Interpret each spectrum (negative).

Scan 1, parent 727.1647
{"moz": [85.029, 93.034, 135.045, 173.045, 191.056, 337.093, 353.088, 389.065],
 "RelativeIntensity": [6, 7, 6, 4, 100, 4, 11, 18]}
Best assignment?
By mass alone: 93.034 C6H5O-, 85.029 C4H5O2-. Tentative formulas, best first: C31H36O18P-, score 0.39. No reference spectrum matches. CE 27.5.

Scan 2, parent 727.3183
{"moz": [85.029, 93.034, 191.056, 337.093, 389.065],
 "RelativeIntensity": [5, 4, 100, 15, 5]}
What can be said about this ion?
By mass alone: 85.029 C4H5O2-. Tentative formulas, best first: C36H47N4O12-, score 0.20. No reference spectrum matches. CE 27.5.

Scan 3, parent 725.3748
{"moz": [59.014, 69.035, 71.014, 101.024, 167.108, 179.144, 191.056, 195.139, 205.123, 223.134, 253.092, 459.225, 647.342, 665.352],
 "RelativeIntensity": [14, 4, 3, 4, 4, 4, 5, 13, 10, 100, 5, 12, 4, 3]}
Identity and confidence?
By mass alone: 59.014 C2H3O2-. Tentative formulas, best first: C38H53N4O10-, score 0.16. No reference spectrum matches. CE 27.5.

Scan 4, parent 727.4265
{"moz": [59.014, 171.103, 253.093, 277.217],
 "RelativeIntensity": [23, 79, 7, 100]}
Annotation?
By mass alone: 171.103 C9H15O3-, 59.014 C2H3O2-. Formula: undetermined. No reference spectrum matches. CE 27.5.

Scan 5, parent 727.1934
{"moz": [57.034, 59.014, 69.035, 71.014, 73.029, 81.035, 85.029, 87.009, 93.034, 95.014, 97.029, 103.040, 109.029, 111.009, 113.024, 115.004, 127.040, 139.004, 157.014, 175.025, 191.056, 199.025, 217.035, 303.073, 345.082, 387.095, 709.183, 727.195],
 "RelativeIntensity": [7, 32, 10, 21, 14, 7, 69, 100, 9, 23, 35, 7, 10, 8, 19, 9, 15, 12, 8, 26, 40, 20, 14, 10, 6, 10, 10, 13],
 "annotation": ["C3H5O-", "C2H3O2-", "C4H5O-", "C3H3O2-", "C3H5O2-", "C5H5O-", "C4H5O2-", "C3H3O3-", "C6H5O-", "C5H3O2-", "C5H5O2-", "C4H7O3-", "C6H5O2-", "C5H3O3-", "C5H5O3-", "C4H3O4-", "C6H7O3-", "", "C6H5O5-", "C6H7O6-", "C7H11O6-", "C8H7O6-", "C8H9O7-", "C12H15O9-", "C14H17O10-", "", "C28H37O21- loss of H2O", "precursor"]}
What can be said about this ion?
Likely formula C28H40O22 ([M-H]-, ion C28H39O22-). CE 27.5.

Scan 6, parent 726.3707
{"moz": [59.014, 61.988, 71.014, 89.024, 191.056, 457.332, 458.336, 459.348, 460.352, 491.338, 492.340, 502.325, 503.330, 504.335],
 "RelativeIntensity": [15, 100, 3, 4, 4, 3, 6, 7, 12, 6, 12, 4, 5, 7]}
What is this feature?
By mass alone: 59.014 C2H3O2-. Formula: undetermined. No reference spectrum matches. CE 27.5.

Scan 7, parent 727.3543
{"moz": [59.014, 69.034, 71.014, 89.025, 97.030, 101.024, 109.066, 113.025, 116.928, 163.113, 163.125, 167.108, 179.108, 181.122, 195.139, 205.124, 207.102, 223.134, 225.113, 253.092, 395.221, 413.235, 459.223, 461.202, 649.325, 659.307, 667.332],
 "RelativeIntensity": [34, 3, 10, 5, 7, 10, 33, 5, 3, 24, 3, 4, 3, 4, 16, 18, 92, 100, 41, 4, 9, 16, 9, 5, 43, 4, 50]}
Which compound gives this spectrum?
Losses from the precursor: C2H4O2 to 667.332. Tentative formulas, best first: C36H55O15-, score 0.59; C37H51N4O11-, score 0.15. Assuming C36H55O15-: main product ions: 667.332 C34H51O13-, 649.325 C34H49O12-, 461.202 C21H33O11-, 459.223 C22H35O10-, 395.221 C25H31O4-, 253.092 C9H17O8-, 225.113 C12H17O4-, 223.134 C13H19O3-, 207.102 C12H15O3-, 205.124 C13H17O2-, 195.139 C12H19O2-, 181.122 C11H17O2-, 163.113 C11H15O-, 113.025 C5H5O3-, 109.066 C7H9O-, 101.024 C4H5O3-, 97.030 C5H5O2-, 89.025 C3H5O3-, 71.014 C3H3O2-, 59.014 C2H3O2-. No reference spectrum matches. CE 27.5.

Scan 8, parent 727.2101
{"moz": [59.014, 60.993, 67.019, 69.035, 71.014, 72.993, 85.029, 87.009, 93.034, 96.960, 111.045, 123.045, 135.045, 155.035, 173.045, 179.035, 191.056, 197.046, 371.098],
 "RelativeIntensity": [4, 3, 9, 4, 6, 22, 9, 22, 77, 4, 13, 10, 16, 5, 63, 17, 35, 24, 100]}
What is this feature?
By mass alone: 173.045 C7H9O5-, 123.045 C7H7O2-, 111.045 C6H7O2-, 93.034 C6H5O-, 87.009 C3H3O3-, 85.029 C4H5O2-, 72.993 C2HO3-, 71.014 C3H3O2-, 67.019 C4H3O-. Often a marker: 93.034 (phenolate); isomers are possible. Tentative formulas, best first: C32H39O19-, score 0.47. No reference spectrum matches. CE 27.5.

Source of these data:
Species named by the depositors: Nerium oleander
Instrument: Q Exactive
Data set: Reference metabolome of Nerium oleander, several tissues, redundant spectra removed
